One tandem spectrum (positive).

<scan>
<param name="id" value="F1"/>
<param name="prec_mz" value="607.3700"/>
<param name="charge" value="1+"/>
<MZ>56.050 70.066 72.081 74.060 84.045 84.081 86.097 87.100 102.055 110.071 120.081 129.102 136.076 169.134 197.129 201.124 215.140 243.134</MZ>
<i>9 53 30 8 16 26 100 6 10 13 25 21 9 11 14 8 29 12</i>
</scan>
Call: Low-mass fragments fit 120.081 C8H10N+, 86.097 C5H12N+, 84.081 C5H10N+, 72.081 C4H10N+, 70.066 C4H8N+. Commonly read as 120.081 (phenylalanine immonium), 86.097 (leucine or isoleucine immonium), 84.081 (lysine or pipecolate immonium), though other structures fit. Formula candidates: C31H51N4O8+ (score 0.34, explains 94%). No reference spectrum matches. Retention 232 s.

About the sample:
Species: Mus musculus
Mass spectrometer: Q Exactive
Extract: methanol-water (1:1)
Method: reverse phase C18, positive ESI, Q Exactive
Data set: ABX 3D Mouse Plates 1-16
